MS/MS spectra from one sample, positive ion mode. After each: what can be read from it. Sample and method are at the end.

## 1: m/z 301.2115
130.0499 100 C5H8NO3+ (C10H21NO lost)
129.0670 34
84.0440 26 C4H6NO+
83.0598 26 C4H7N2+
155.1477 19
101.0684 17
262.1294 14
184.0652 11
236.0871 11
262.0928 11
186.1152 11 C12H14N2+•
138.0222 10
256.1603 10
261.1698 10
277.1062 10
138.0061 9
255.1278 9
299.1300 9
Assignment: [M+H]+ of C15H28N2O4; a weak lead is Gln-C10:0, CCCCCCCCCC(=O)NC(CCC(N)=O)C(=O)O or something close to it. Class: Carboxylic acids and derivatives. Estimated probability 0.64. tR 3.2 min.
Possible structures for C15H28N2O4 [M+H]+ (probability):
Gln-C10:0, CCCCCCCCCC(=O)NC(CCC(N)=O)C(=O)O 0.32
not listed 0.68

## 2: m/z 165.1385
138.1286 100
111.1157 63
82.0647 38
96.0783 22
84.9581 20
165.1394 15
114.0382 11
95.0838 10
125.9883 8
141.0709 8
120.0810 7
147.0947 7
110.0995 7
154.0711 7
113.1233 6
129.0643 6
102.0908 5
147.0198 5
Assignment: Ion formula C10H17N2+; adduct and structure open. This scan alone may not settle the call. tR 3.3 min.

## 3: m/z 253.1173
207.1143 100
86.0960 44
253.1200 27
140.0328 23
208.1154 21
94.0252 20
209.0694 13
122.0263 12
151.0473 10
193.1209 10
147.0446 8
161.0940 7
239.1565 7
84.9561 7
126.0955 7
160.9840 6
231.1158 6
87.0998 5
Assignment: Ion formula C12H17N2O4+; adduct and structure open. This scan alone may not settle the call. tR 3.3 min.

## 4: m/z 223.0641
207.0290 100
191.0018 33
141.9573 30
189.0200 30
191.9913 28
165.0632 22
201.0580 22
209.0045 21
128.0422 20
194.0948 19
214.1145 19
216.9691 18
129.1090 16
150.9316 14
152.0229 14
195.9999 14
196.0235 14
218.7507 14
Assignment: Likely siloxane background ion. This scan alone may not settle the call. Estimated probability 0.93. tR 3.3 min.

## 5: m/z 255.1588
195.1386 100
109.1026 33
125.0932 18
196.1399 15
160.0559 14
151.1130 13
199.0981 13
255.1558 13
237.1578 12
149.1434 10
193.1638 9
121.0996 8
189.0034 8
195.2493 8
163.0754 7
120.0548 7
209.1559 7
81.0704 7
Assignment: Likely formula C14H22O4 ([M+H]+, ion C14H23O4+). tR 3.4 min.

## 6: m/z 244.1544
86.0954 100 C5H12N+ (C7H10O4 lost)
198.1505 51
113.0592 28 C6H9O2+ (C6H13NO2 lost)
85.0638 27 C5H9O+ (C7H13NO3 lost)
87.1001 19
132.0996 18
172.1117 13 C12H14N+ (H8O4 lost)
233.1395 11
120.0805 10 C8H10N+ (C4H12O4 lost)
153.0556 10
143.0900 9
179.0054 9
110.0717 9
95.0810 8
149.0139 8
117.0549 8 C5H9O3+ (C7H13NO lost)
223.1103 8
185.1309 7
Assignment: Ion formula C12H22NO4+; adduct and structure open. This scan alone may not settle the call. Estimated probability 0.96. tR 3.4 min.

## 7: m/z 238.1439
178.1211 100 C11H16NO+ (C2H4O2 lost)
238.1417 47 C13H20NO3+ (precursor)
216.1337 20
136.1116 15 C9H14N+ (C4H6O3 lost)
179.1254 15
148.0738 14
124.0702 12
146.0780 12
209.1459 10
82.0269 9
94.0655 9 C6H8N+ (C7H12O3 lost)
109.0606 9
110.0676 9
135.1020 9 C6H15O3+ (C7H5N lost)
220.0925 8
135.0790 7 C9H11O+ (C4H9NO2 lost)
166.9989 7
98.9719 6
Assignment: Ion formula probably C13H20NO3+. Estimated probability 0.79. tR 3.4 min.

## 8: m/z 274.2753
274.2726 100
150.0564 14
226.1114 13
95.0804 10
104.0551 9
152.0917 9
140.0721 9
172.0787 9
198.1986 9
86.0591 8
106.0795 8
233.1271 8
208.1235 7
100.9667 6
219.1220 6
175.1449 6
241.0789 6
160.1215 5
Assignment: Ion formula probably C16H36NO2+. This scan alone may not settle the call. tR 3.4 min.

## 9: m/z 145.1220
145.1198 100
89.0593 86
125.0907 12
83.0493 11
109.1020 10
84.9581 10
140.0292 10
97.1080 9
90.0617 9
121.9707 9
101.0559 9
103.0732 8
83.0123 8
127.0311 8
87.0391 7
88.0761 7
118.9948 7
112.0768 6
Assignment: Losses from the precursor: C4H8 to 89.0593. By mass alone: 89.0593 C4H9O2+, 88.0761 C4H10NO+. Candidate ion formulas, none certain: C8H17O2+ 0.14. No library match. tR 3.5 min.

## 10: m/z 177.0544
149.0227 100 C8H5O3+ (C2H4 lost)
150.0249 16
121.0289 15 C7H5O2+ (C3H4O lost)
126.9726 5
149.1102 5
172.9575 5
134.0755 4
138.9638 4
Assignment: Ion formula C10H9O3+; adduct and structure open. This scan alone may not settle the call. Estimated probability 0.98. tR 3.5 min.
Possible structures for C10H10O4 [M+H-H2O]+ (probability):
Monoethyl phthalate, CCOC(=O)c1ccccc1C(=O)O 0.32
not listed 0.68

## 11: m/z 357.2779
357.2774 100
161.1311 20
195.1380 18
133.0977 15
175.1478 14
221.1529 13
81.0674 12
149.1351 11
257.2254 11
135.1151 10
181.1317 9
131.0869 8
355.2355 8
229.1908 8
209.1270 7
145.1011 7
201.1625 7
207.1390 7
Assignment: Ion formula C24H37O2+; adduct and structure open. tR 3.7 min.

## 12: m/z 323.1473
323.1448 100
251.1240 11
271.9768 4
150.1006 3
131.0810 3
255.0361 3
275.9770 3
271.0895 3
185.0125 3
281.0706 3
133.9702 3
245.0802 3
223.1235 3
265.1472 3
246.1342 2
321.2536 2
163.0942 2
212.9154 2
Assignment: Ion formula probably C15H24NaO6+. Another ion of the same compound would help confirm this. tR 3.7 min.

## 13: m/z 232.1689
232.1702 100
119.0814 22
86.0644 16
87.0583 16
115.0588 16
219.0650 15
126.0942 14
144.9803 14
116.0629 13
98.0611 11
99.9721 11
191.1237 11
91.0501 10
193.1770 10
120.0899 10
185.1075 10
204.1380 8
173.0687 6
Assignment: Ion formula C15H22NO+; adduct and structure open. This scan alone may not settle the call. Some main peaks are unassigned, so the spectrum may be mixed. tR 3.7 min.

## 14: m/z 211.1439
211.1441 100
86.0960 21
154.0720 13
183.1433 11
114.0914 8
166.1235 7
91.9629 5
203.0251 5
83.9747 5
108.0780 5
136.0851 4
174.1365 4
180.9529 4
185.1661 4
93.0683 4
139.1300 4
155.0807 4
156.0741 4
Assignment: [M+H]+ of C11H18N2O2; a weak lead is Cyclo(proline-leucine), CC(C)CC1NC(=O)C2CCCN2C1=O or something close to it. tR 3.7 min.

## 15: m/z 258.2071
132.1007 100 C6H14NO2+ (C8H14O lost)
86.0959 57 C5H12N+ (C9H16O3 lost)
127.1102 22 C8H15O+ (C6H13NO2 lost)
141.0906 10 C8H13O2+ (C6H15NO lost)
197.1514 8 C12H21O2+ (C2H7NO lost)
181.1243 6
213.0993 6
250.1285 5
226.1236 5
233.1290 5
84.9603 4
124.1158 4
179.1456 4
225.1279 4
233.0737 4
128.1135 4
183.1874 4
191.0703 4
Assignment: Likely formula C14H27NO3 ([M+H]+, ion C14H28NO3+). Class: Carboxylic acids and derivatives. This scan alone may not settle the call. Estimated probability 0.91. tR 3.7 min.
Possible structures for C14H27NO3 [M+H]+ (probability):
Leu-C8:0, CCCCCCCC(=O)NC(CC(C)C)C(=O)O 0.19
2-(3,5-dimethylhexanoylamino)hexanoic acid, CCCCC(NC(=O)CC(C)CC(C)C)C(=O)O 0.03
not listed 0.78

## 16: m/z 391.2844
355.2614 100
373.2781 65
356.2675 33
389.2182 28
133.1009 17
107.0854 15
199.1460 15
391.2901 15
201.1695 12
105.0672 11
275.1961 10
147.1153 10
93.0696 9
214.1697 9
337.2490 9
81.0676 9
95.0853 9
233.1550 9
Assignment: Ion formula C24H39O4+; adduct and structure open. tR 3.7 min.

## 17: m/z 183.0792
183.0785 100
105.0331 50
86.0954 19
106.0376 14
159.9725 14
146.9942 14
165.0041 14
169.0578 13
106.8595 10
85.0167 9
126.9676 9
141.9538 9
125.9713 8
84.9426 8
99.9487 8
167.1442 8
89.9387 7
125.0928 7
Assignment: Losses from the precursor: C6H6 to 105.0331. By mass alone: 86.0954 C5H12N+. Formula: undetermined. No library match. tR 3.8 min.

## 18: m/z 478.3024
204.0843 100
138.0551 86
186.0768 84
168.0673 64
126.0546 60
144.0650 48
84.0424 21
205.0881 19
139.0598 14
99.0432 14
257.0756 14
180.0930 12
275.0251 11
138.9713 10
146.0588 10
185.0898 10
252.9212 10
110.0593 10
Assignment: By mass alone: 144.0650 C6H10NO3+, 138.0551 C7H8NO2+. Formula: undetermined. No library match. tR 3.9 min.

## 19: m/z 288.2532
106.0857 100 C4H12NO2+ (C12H22O lost)
88.0748 36 C4H10NO+
288.2517 26 C16H34NO3+ (precursor)
227.2009 15 C14H27O2+ (C2H7NO lost)
249.1114 10
286.3044 8
215.0198 8
270.2489 7
245.1268 7
267.0900 7
110.0697 6
96.0877 6
107.0891 6
286.1149 6
175.1197 6
228.2017 6
244.1192 6
111.0453 5
Assignment: [M+H]+ of C16H33NO3; a weak lead is Lauryl diethanolamide, CCCCCCCCCCCC(=O)N(CCO)CCO or something close to it. Estimated probability 0.58. tR 4.0 min.
Possible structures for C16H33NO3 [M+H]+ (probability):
Lauryl diethanolamide, CCCCCCCCCCCC(=O)N(CCO)CCO 0.58
not listed 0.42

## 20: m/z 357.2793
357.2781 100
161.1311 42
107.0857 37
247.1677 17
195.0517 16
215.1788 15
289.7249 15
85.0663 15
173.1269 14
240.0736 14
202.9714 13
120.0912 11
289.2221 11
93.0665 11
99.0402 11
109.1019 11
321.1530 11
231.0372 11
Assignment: Ion formula C24H37O2+; adduct and structure open. tR 4.1 min.

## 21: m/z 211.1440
211.1437 100 C11H19N2O2+ (precursor)
86.0961 31 C5H12N+ (C6H7NO2 lost)
138.1274 10 C9H16N+ (C2H3NO2 lost)
98.0596 7 C5H8NO+ (C6H11NO lost)
154.0753 7
183.1614 6
127.9855 4
194.1182 4 C11H16NO2+ (NH3 lost)
82.9451 4
165.1257 4
163.9869 3
80.0491 3 C5H6N+ (C6H13NO2 lost)
125.0759 3
191.0341 3
140.1484 3
200.8866 3
85.0317 3
153.0665 3 C7H9N2O2+ (C4H10 lost)
Assignment: Likely formula C11H18N2O2 ([M+H]+, ion C11H19N2O2+). Class: Carboxylic acids and derivatives. Estimated probability 0.87. tR 4.2 min.
Possible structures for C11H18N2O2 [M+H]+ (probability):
Cyclo(proline-leucine), CC(C)CC1NC(=O)C2CCCN2C1=O 0.19
CCCCC1NC(=O)C2CCCN2C1=O 0.03
not listed 0.78

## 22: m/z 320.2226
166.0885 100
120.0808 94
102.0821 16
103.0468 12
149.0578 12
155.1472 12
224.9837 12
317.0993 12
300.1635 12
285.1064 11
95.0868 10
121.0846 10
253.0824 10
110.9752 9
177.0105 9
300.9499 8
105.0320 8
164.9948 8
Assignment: Ion formula C19H30NO3+; adduct and structure open. This scan alone may not settle the call. Some main peaks are unassigned, so the spectrum may be mixed. tR 4.5 min.

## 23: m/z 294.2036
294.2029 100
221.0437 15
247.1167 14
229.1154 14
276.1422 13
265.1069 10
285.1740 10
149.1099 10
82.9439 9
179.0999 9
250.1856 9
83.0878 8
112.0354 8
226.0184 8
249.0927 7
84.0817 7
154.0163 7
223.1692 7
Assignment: Ion formula C15H29NNaO3+; adduct and structure open. Another ion of the same compound would help confirm this. tR 4.5 min.

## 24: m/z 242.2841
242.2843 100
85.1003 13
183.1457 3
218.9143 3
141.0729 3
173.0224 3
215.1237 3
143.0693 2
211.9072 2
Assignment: Ion formula C16H36N+; adduct and structure open. tR 4.5 min.

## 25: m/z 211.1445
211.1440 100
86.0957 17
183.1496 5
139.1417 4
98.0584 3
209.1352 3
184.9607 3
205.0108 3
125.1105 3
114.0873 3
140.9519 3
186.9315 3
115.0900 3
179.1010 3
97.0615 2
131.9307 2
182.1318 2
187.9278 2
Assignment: Likely formula C11H18N2O2 ([M+H]+, ion C11H19N2O2+). tR 5.1 min.

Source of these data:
Study organism: Homo sapiens
MS platform: maXis
Medium: brain heart infusion broth
Extract: SPE, 100% methanol elution
Material: culture supernatant
Strain: Peptoniphilus sp. F0131
Method: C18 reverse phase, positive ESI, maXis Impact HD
Setting: anaerobic
Title: HMP cultures full set
Accession: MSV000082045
